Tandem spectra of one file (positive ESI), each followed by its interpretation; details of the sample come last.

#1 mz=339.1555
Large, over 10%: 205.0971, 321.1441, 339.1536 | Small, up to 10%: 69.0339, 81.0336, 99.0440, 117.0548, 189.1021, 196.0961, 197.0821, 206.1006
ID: Ion C16H23N2O6+, likely [M+H]+ of C16H22N2O6; structure open. Retention 168 s.
Possible structures for C16H22N2O6 [M+H]+ (probability): 0.17 Cc1cc2c(cc1C)n(CC(O)C(O)C(O)CO)c(=O)c(=O)n2C (in silico); 0.83 something else
Peak formulas, by exact mass: 339.1536: C16H23N2O6+ (precursor); 321.1441: C16H21N2O5+; 205.0971: C11H13N2O2+; 196.0961: C10H14NO3+; 189.1021: C11H13N2O+; 99.0440: C5H7O2+; 81.0336: C5H5O+; 69.0339: C4H5O+

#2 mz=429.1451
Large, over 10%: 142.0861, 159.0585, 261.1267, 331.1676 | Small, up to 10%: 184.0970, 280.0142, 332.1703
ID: Ion C15H30N2O8PS+, likely [M+H]+ of C15H29N2O8PS; structure open. Likely class: Carboxylic acids and derivatives. Retention 172 s.
Possible structures for C15H29N2O8PS [M+H]+ (probability): 0.48 butanoyl-4'-phosphopantetheine, CCCC(=O)SCCNC(=O)CCNC(=O)C(O)C(C)(C)COP(=O)(O)O; 0.52 something else
Peak formulas, by exact mass: 331.1676: C15H27N2O4S+; 261.1267: C11H21N2O3S+; 184.0970: C9H14NO3+; 159.0585: C6H11N2OS+; 142.0861: C7H12NO2+

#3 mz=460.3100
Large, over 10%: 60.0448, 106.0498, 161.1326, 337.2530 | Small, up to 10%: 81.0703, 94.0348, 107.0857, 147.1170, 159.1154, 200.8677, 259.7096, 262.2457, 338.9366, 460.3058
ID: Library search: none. No confident formula. Small ions: 161.1326 C12H17+, 147.1170 C11H15+, 107.0857 C8H11+, 106.0498 C3H8NO3+, 81.0703 C6H9+, 60.0448 C2H6NO+. Retention 238 s.

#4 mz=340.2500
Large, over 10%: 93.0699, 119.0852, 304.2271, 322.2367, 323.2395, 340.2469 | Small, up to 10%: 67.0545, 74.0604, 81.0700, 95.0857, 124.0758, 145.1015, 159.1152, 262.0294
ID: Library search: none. No confident formula. Small ions: 124.0758 C7H10NO+, 119.0852 C9H11+, 95.0857 C7H11+, 93.0699 C7H9+, 81.0700 C6H9+, 74.0604 C3H8NO+, 67.0545 C5H7+. Retention 239 s.

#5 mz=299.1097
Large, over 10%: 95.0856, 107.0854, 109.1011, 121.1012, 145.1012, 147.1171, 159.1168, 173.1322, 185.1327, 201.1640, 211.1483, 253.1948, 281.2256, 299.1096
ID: Composition C12H20NaO7+; not identified further. Retention 241 s.
Peak formulas, by exact mass: 299.1096: C12H20NaO7+ (precursor); 147.1171: C11H15+; 145.1012: C11H13+; 121.1012: C9H13+; 109.1011: C8H13+; 107.0854: C8H11+; 95.0856: C7H11+

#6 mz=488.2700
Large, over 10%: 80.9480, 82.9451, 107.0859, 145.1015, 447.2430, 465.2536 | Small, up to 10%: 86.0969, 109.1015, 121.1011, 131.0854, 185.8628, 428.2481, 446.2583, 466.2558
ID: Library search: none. No confident formula. Small ions: 145.1015 C11H13+, 131.0854 C10H11+, 121.1011 C9H13+, 109.1015 C8H13+, 107.0859 C8H11+, 86.0969 C5H12N+. Retention 290 s.

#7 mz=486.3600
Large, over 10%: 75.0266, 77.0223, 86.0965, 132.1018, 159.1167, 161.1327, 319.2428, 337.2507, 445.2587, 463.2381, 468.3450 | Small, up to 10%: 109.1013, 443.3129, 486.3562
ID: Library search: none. No confident formula. Small ions: 161.1327 C12H17+, 159.1167 C12H15+, 132.1018 C6H14NO2+, 109.1013 C8H13+, 86.0965 C5H12N+. Retention 291 s.

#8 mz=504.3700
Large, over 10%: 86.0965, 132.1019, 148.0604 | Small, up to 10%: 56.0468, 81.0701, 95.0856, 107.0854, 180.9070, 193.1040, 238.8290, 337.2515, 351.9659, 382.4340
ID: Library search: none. Formula candidates: C27H54NO5S+, score 0.30. Small ions: 148.0604 C5H10NO4+, 132.1019 C6H14NO2+, 107.0854 C8H11+, 86.0965 C5H12N+, 81.0701 C6H9+. Retention 299 s.

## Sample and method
Organism: Rattus norvegicus
Mass spectrometer: Q Exactive
Preparation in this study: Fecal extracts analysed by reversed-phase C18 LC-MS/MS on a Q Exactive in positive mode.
Treatment: control diet
Material: feces
Study: ONR Primary - Rat - fecal
Tags: ONR, Stool, metabolomics, sleep, GNPS
Repository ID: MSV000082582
